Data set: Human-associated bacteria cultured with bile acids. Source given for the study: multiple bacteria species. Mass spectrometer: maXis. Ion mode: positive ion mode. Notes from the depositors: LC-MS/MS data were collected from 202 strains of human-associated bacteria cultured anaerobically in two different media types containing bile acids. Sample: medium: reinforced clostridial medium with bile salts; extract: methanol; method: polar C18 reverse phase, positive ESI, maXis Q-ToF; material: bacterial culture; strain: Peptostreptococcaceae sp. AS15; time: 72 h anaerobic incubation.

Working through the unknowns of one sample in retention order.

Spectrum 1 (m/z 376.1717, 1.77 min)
84.0443, 52 C4H6NO+
84.0793, 22
86.0956, 100 C5H12N+
102.0539, 37 C4H8NO2+
132.1010, 22 C6H14NO2+
155.0814, 24 C7H11N2O2+
181.0629, 28 C11H7N3+•
199.0644, 18
201.1220, 26
216.1228, 29 C10H18NO4+ (loss of C5H8N2O4)
Ion formula probably C15H26N3O8+.
Chance of each structure for C15H25N3O8 [M+H]+: Glu-Asp-Ile, CCC(C)C(NC(=O)C(CC(=O)O)NC(=O)C(N)CCC(=O)O)C(=O)O 17%; Glu-Asp-Leu, CC(C)CC(NC(=O)C(CC(=O)O)NC(=O)C(N)CCC(=O)O)C(=O)O 13%; Leu-Asp-Glu, CC(C)CC(N)C(=O)NC(CC(=O)O)C(=O)NC(CCC(=O)O)C(=O)O 4%; something else 66%

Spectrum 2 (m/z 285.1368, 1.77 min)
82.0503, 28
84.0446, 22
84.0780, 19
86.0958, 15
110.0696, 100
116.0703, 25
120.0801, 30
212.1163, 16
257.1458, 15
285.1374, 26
Fragments with one fitting formula: 120.0801 C8H10N+, 116.0703 C5H10NO2+, 86.0958 C5H12N+, 84.0446 C4H6NO+. Possible markers: 120.0801 (phenylalanine immonium), 86.0958 (leucine or isoleucine immonium), 84.0446 (glutamate or glutamine fragment).

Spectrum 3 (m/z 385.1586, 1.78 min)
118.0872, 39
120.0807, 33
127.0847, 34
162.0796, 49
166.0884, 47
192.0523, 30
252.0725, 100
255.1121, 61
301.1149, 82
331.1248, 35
Ion formula probably C17H25N2O8+. A better scan would help confirm this.

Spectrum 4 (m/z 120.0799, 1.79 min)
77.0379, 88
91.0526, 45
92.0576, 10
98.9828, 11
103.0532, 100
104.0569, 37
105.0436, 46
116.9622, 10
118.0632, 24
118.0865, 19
Mass differences fit NH3 to 103.0532. Fragments with one fitting formula: 77.0379 C6H5+.

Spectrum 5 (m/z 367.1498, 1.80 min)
130.0648, 32 C9H8N+ indolylmethyl (quinolinium)
132.0797, 23
144.0816, 31 C10H10N+
146.0590, 100
156.0792, 38
170.0578, 19 C8H10O4+•
188.0701, 100 C11H10NO2+ (loss of C6H13NO5)
218.0653, 18 C8H12NO6+ (loss of C9H11NO)
229.0972, 31 C13H13N2O2+ (loss of C4H10O5)
332.1119, 22 C17H18NO6+ (loss of H2O + NH3)
Likely 1-beta-D-Glucopyranosyl-L-tryptophan, NC(Cc1cn(C2OC(CO)C(O)C(O)C2O)c2ccccc12)C(=O)O (C17H22N2O7, [M+H]+). Class: Nucleoside and nucleotide analogues.
Chance of each structure for C17H22N2O7 [M+H]+: 1-beta-D-Glucopyranosyl-L-tryptophan, NC(Cc1cn(C2OC(CO)C(O)C(O)C2O)c2ccccc12)C(=O)O 70%; Tryptophan 2-C-mannoside, NC(Cc1c(C2OC(CO)C(O)C(O)C2O)[nH]c2ccccc12)C(=O)O 9%; something else 21%

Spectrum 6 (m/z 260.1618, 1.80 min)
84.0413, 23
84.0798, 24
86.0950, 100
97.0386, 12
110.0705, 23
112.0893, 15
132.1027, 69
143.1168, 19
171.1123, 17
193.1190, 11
Ion formula C11H22N3O4+; adduct and structure open. A better scan would help confirm this.

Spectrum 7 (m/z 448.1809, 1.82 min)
130.0507, 46 C5H8NO3+
130.0620, 41
132.0807, 38 C9H10N+
159.0898, 93
170.0596, 46 C11H8NO+
217.1289, 39 C8H17N4O3+
227.1378, 38
261.0532, 25 C17H9O3+ (loss of C3H17N5O4)
262.1123, 33
330.2135, 100
Ion formula probably C20H26N5O7+. A better scan would help confirm this.
Chance of each structure for C20H25N5O7 [M+H]+: NC(=O)CCC(NC(=O)C(CC(=O)O)NC(=O)C(N)Cc1c[nH]c2ccccc12)C(=O)O 15%; NC(=O)CC(NC(=O)C(CCC(=O)O)NC(=O)C(N)Cc1c[nH]c2ccccc12)C(=O)O 4%; NC(=O)CCC(NC(=O)C(Cc1c[nH]c2ccccc12)NC(=O)C(N)CC(=O)O)C(=O)O 4%; something else 77%

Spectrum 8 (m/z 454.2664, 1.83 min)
120.0845, 18
129.1022, 76 C6H13N2O+
169.0574, 19
187.1034, 27
215.1392, 100 C10H19N2O3+
216.1422, 35
228.1393, 18 C15H18NO+
240.1358, 21
254.1622, 22
454.2624, 22 C21H36N5O6+ precursor
C21H36N5O6+; most likely C21H35N5O6 as [M+H]+. No structure assigned. Class: Polypeptides. A better scan would help confirm this.
Chance of each structure for C21H35N5O6 [M+H]+: CC(C)C(NC(=O)C1CCCN1C(=O)C(CCCCN)NC(=O)C1CCC(=O)N1)C(=O)O (in silico) 20%; something else 80%

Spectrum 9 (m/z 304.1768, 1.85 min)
86.0944, 15
91.0536, 12 C7H7+
98.0584, 17
175.0847, 14 C8H9N5+•
200.1074, 14 C13H14NO+ (loss of C2H8N4O)
217.1335, 47 C13H17N2O+ (loss of C2H5N3O)
245.1279, 100 C14H17N2O2+ (loss of CH5N3)
246.1334, 20
287.1548, 12
304.1767, 31 C15H22N5O2+ precursor
Likely N=C(N)NCCCC1NC(=O)C(Cc2ccccc2)NC1=O or a close isomer (C15H21N5O2, [M+H]+). Class: Carboxylic acids and derivatives.
Chance of each structure for C15H21N5O2 [M+H]+: N=C(N)NCCCC1NC(=O)C(Cc2ccccc2)NC1=O 73%; something else 27%

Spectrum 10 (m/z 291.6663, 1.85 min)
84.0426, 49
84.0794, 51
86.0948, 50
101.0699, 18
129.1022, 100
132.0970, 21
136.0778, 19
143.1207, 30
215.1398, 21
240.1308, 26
No confident match or formula.

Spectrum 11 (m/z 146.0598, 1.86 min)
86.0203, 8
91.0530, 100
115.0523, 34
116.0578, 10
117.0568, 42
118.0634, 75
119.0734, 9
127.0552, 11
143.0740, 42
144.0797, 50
Ion formula C9H8NO+; adduct and structure open. A better scan would help confirm this.

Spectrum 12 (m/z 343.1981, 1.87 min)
102.0534, 24
120.0798, 12 C8H10N+
127.0861, 100 C6H11N2O+
129.1000, 29
147.1141, 24
155.0821, 52 C7H11N2O2+ (loss of C8H16N2O3)
173.0908, 13
183.1138, 23 C9H15N2O2+ (loss of C6H12N2O3)
183.1484, 24 C10H19N2O+ (loss of C5H8N2O4)
244.1635, 12
Ion formula probably C15H27N4O5+.

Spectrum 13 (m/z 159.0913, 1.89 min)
90.9459, 13
115.0533, 72 C9H7+ (loss of CH4N2)
117.0574, 70 C8H7N+•
118.0667, 13
130.0651, 41 C9H8N+ (loss of CH3N)
132.0794, 100
133.0829, 26
140.0479, 13
142.0656, 37 C10H8N+ (loss of NH3)
159.0887, 13
C10H11N2+; most likely C10H10N2 as [M+H]+. No structure assigned. Class: Indoles and derivatives. A better scan would help confirm this.
Chance of each structure for C10H10N2 [M+H]+: 1,2,3,4-tetrahydropyrrolo[2,3-b]indole, c1ccc2c3c([nH]c2c1)NCC3 35%; 3-(aziridin-2-yl)-1H-indole, c1ccc2c(C3CN3)c[nH]c2c1 13%; 2-(1H-indol-3-yl)ethanimine, N=CCc1c[nH]c2ccccc12 7%; something else 45%

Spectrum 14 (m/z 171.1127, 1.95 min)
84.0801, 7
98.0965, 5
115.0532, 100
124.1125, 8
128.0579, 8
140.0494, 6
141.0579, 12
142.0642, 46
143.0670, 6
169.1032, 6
Ion formula probably C8H15N2O2+. Some main peaks are unassigned, so the spectrum may be mixed.

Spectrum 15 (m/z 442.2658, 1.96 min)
86.0935, 15
127.0867, 33 C6H11N2O+
133.0597, 28
171.0753, 16
185.1645, 23 C10H21N2O+
187.1067, 11
213.0841, 27 C4H13N4O6+
230.1143, 100 C9H16N3O4+
231.1149, 20
244.1318, 22
C20H36N5O6+; most likely C20H35N5O6 as [M+H]+. No structure assigned. A better scan would help confirm this.
Chance of each structure for C20H35N5O6 [M+H]+: CC(C)CC(N)C(=O)NC(C(=O)N1CCCC1C(=O)NC(CC(N)=O)C(=O)O)C(C)C (in silico) 8%; CCC(C)C(N)C(=O)NC(C(=O)N1CCCC1C(=O)NC(CC(N)=O)C(=O)O)C(C)C (in silico) 5%; something else 87%

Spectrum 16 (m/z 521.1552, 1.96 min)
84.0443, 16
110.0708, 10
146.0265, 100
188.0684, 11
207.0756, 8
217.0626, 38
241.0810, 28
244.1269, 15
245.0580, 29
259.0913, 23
Fragments with one fitting formula: 110.0708 C5H8N3+, 84.0443 C4H6NO+. Possible markers: 84.0443 (glutamate or glutamine fragment).

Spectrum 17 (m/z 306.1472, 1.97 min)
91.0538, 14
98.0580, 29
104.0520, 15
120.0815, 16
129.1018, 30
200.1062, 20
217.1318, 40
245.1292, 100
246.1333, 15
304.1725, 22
Ion formula probably C12H24N3O4S+. A better scan would help confirm this.

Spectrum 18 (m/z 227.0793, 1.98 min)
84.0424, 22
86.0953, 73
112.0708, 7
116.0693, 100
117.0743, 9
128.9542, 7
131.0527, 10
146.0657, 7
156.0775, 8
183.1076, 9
Ion formula probably C11H12N2NaO2+. This ion alone may not settle the call.

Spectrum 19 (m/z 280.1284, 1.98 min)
86.0952, 6
107.0495, 16 C7H7O+ (loss of C6H11N3O3)
112.0873, 6 C5H10N3+ (loss of C8H8O4)
120.0805, 100 C8H10N+ (loss of C5H8N2O4)
121.0835, 6
129.1019, 15 C6H13N2O+ (loss of C7H5NO3)
131.0491, 6 C9H7O+ (loss of C4H11N3O3)
166.0855, 26 C9H12NO2+ (loss of C4H6N2O2)
175.0856, 10 C10H11N2O+ (loss of C3H7NO3)
177.1023, 8 C10H13N2O+ (loss of C3H5NO3)
C13H18N3O4+; most likely C13H17N3O4 as [M+H]+. No structure assigned. Class: Carboxylic acids and derivatives.
Chance of each structure for C13H17N3O4 [M+H]+: Gly-Gly-Phe, NCC(=O)NCC(=O)NC(Cc1ccccc1)C(=O)O 39%; Gly-Phe-Gly, NCC(=O)NC(Cc1ccccc1)C(=O)NCC(=O)O 5%; something else 56%

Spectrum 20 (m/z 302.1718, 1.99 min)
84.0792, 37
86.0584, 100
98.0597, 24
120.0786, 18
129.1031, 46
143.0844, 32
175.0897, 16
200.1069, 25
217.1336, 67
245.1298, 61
Ion formula probably C13H24N3O5+. A better scan would help confirm this.

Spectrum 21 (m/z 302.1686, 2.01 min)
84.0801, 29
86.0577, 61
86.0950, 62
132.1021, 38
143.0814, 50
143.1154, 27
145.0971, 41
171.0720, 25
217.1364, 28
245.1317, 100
Fragments with one fitting formula: 145.0971 C6H13N2O2+, 132.1021 C6H14NO2+, 84.0801 C5H10N+. Possible markers: 84.0801 (lysine or pipecolate immonium).

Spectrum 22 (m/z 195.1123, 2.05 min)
84.0807, 37 C5H10N+ (loss of C5H5NO2)
98.0589, 100
100.9694, 9
107.0490, 85 C7H7O+ (loss of C3H8N2O)
117.8549, 12
130.1020, 9
135.0434, 76 C8H7O2+ (loss of C2H8N2)
149.0728, 10
154.0768, 12
190.9673, 11
Ion formula C10H15N2O2+; adduct and structure open. A better scan would help confirm this.

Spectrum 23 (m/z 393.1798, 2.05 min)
86.0600, 31 C4H8NO+
120.0793, 70 C6H11NNa+
164.1045, 31 C8H15NNaO+
180.1035, 37
189.0844, 76 C5H14N2NaO4+
198.1131, 56 C10H16NO3+ (loss of C11H10NNaO)
212.1256, 54 C9H19NNaO3+ (loss of C12H7NO)
216.1230, 88 C10H18NO4+ (loss of C11H8NNa)
230.1385, 69 C11H20NO4+ (loss of C10H6NNa)
309.1807, 100
Ion formula probably C21H26N2NaO4+. A better scan would help confirm this.
Chance of each structure for C21H26N2O4 [M+Na]+: Samidorphan, NC(=O)c1ccc2c(c1O)C13CCN(CC4CC4)C(C2)C1(O)CCC(=O)C3 22%; something else 78%

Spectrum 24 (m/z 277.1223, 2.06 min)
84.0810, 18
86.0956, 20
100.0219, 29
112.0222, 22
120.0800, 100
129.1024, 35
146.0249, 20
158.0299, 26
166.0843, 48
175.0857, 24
Fragments with one fitting formula: 129.1024 C6H13N2O+, 120.0800 C8H10N+, 86.0956 C5H12N+, 84.0810 C5H10N+. Possible markers: 120.0800 (phenylalanine immonium), 86.0956 (leucine or isoleucine immonium), 84.0810 (lysine or pipecolate immonium).

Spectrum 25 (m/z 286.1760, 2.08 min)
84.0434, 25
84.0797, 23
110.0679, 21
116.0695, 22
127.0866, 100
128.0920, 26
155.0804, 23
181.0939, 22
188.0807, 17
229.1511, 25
Ion formula probably C13H24N3O4+.

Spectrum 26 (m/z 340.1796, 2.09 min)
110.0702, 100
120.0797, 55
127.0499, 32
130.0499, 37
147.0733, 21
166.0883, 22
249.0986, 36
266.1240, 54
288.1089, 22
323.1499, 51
Fragments with one fitting formula: 130.0499 C5H8NO3+, 127.0499 C5H7N2O2+.

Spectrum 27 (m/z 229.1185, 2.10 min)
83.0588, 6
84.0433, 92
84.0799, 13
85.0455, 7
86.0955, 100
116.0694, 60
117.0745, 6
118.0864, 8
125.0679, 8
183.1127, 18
Ion formula C10H17N2O4+; adduct and structure open. A better scan would help confirm this.

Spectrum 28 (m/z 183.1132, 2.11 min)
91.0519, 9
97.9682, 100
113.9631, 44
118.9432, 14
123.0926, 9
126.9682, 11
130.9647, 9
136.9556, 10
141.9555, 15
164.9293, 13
Ion formula probably C9H15N2O2+. Some main peaks are unassigned, so the spectrum may be mixed.

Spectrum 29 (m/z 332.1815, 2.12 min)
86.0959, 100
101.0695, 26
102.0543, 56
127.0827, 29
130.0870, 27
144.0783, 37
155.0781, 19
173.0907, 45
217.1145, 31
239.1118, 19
Ion formula probably C14H26N3O6+.

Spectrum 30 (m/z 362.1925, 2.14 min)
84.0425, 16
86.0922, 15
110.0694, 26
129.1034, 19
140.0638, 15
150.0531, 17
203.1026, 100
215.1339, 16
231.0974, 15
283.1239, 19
Ion formula probably C15H28N3O7+. The call may need more than this one scan.

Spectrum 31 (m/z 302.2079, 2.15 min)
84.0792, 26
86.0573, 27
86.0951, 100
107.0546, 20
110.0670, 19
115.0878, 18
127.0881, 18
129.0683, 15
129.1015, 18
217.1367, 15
Ion formula probably C14H28N3O4+. A better scan would help confirm this.

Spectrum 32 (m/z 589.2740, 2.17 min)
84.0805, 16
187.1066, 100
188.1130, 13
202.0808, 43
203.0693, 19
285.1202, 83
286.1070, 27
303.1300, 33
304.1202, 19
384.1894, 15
Fragments with one fitting formula: 84.0805 C5H10N+. Possible markers: 84.0805 (lysine or pipecolate immonium).

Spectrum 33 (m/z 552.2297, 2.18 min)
86.0580, 6
136.0752, 72 C8H10NO+
137.0800, 17
155.0806, 6 C7H11N2O2+
159.0755, 7 C6H11N2O3+
187.0688, 8
203.1029, 100 C8H15N2O4+
204.1054, 18
244.1289, 6 C10H18N3O4+
261.1283, 6 C19H17O+
[M+H]+ of C24H33N5O10; a weak lead is CC(NC(=O)C(N)CC(=O)O)C(=O)NC(Cc1ccc(O)cc1)C(=O)N1CCCC1C(=O)NC(CO)C(=O)O or something close to it. Class: Polypeptides.
Chance of each structure for C24H33N5O10 [M+H]+: CC(NC(=O)C(N)CC(=O)O)C(=O)NC(Cc1ccc(O)cc1)C(=O)N1CCCC1C(=O)NC(CO)C(=O)O 52%; something else 48%

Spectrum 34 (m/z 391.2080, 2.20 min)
84.0795, 15
86.0593, 25 C4H8NO+
110.0710, 23
164.1062, 17 C10H14NO+
189.0865, 30 C7H13N2O4+
212.1291, 26 C11H18NO3+ (loss of C6H13NO5)
230.1377, 100 C11H20NO4+ (loss of C6H11NO4)
307.1647, 16 C16H23N2O4+ (loss of CH8O4)
309.1822, 26 C16H25N2O4+ (loss of CH6O4)
355.1841, 18
C17H31N2O8+; most likely C17H30N2O8 as [M+H]+. No structure assigned. Class: Carboxylic acids and derivatives. A better scan would help confirm this.
Chance of each structure for C17H30N2O8 [M+H]+: CC(C)CC(NCC(=O)C(O)C(O)C(O)CO)C(=O)N1CCCC1C(=O)O (in silico) 14%; something else 86%
